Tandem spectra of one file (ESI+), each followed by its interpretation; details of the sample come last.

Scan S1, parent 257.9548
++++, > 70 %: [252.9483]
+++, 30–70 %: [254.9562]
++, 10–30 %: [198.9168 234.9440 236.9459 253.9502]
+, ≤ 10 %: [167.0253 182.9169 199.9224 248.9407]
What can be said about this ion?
Reads as inorganic or metal-containing ion. (p = 0.65). Elutes at 348 s.

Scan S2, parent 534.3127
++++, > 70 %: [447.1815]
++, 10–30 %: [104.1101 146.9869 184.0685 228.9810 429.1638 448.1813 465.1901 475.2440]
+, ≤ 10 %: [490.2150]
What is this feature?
Composition C24H50NNaO8P+; not identified further. Another ion of the same compound would help confirm this. Much of the strong signal is not assigned to this ion. Elutes at 367 s.

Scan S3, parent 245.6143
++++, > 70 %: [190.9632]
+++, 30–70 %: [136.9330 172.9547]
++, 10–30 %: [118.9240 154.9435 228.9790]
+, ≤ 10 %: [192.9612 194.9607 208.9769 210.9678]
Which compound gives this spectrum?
Reads as inorganic or metal-containing ion. (p = 0.80). Elutes at 368 s.

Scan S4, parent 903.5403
++++, > 70 %: [452.2758]
+++, 30–70 %: [311.2582 [C19H35O3+]]
++, 10–30 %: [312.2618 434.2650 453.2764]
+, ≤ 10 %: [216.0640 [C5H15NO6P+] 391.2230 [C21H31N2O5+] 435.2663 454.2834 516.3046]
What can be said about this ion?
Tentative composition C42H85N2O14P2+. (p = 0.82). Elutes at 368 s.

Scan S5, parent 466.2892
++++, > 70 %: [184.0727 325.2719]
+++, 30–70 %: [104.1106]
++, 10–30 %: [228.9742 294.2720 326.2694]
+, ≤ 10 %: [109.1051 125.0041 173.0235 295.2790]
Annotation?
Composition C22H45NO7P+; not identified further. Elutes at 385 s.

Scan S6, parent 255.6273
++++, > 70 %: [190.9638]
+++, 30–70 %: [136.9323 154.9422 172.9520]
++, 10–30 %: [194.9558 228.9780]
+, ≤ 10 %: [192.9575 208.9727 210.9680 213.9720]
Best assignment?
Reads as inorganic or metal-containing ion. (p = 0.80). Elutes at 392 s.

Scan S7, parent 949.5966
++++, > 70 %: [464.3093 486.2915]
++, 10–30 %: [310.3094 443.2470 446.2998 465.3149 487.2930 510.3577]
+, ≤ 10 %: [292.2994 [C20H38N+] 532.3295 [C25H53NNaO5P2+]]
Identity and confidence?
Tentative composition C46H92N2NaO12P2+. Another ion of the same compound would help confirm this. (p = 0.68). Elutes at 413 s.

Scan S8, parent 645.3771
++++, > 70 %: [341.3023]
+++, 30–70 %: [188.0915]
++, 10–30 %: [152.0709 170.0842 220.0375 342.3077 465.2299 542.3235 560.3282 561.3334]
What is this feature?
No confident formula. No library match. Elutes at 420 s.

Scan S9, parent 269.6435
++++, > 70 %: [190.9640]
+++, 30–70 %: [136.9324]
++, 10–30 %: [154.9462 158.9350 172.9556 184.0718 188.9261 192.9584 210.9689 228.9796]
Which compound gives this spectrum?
Reads as inorganic or metal-containing ion. (p = 0.80). Elutes at 431 s.

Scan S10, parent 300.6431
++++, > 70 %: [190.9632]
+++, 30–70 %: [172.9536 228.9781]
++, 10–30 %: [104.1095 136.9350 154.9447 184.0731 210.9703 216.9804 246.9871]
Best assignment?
Reads as inorganic or metal-containing ion. (p = 0.80). Elutes at 439 s.

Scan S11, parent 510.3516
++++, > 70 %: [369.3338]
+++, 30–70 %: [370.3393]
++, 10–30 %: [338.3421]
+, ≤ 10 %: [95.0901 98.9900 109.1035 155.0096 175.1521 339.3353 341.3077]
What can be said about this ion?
Composition C25H53NO7P+; not identified further. This scan alone may not settle the call. Elutes at 471 s.

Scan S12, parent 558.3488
++++, > 70 %: [515.3107 [C25H49NaO7P+]]
+++, 30–70 %: [395.3448]
++, 10–30 %: [86.1006 145.9971 [C2H6NNaO3P+] 195.0042 [C3H9NaO6P+] 497.2976 516.3047]
+, ≤ 10 %: [133.1060 176.9965 435.3340]
What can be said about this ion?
Likely the lipid LPE 22:1 (C27H54NO7P, [M+Na]+). (p = 0.76). Elutes at 475 s.

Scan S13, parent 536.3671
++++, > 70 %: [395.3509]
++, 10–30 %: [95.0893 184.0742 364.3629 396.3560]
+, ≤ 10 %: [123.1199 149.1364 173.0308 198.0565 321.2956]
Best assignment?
Composition C27H55NO7P+; not identified further. Elutes at 477 s.

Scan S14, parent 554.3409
++++, > 70 %: [184.0739]
++, 10–30 %: [104.1111 185.0770 369.3332]
+, ≤ 10 %: [155.0133 173.0216 [C3H10O6P+] 179.0692 367.3152 382.3174 552.4036]
What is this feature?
Likely the lipid LPS 20:0 (C26H52NO9P, [M+H]+). (p = 0.75). Elutes at 484 s.

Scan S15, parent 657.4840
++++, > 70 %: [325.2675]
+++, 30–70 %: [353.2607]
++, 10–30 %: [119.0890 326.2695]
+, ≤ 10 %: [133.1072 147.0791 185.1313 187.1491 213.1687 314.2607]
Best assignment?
Tentative composition C44H65O4+. This scan alone may not settle the call. Much of the strong signal is not assigned to this ion. Elutes at 493 s.

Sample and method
Organism: Mus musculus
MS platform: maXis 4G
Preparation in this study: Samples extracted with methanol-water (7:3) with sulfadimethoxine internal standard; reverse phase C18 LC-MS on a maXis qTOF, positive electrospray.
Study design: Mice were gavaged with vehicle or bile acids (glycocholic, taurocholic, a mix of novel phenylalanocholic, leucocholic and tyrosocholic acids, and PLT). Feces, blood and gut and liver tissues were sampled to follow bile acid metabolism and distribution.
Material: colon
Extract: methanol-water (7:3)
Treatment: PLT bile acid gavage
Dataset: Bile acids gavage experiment
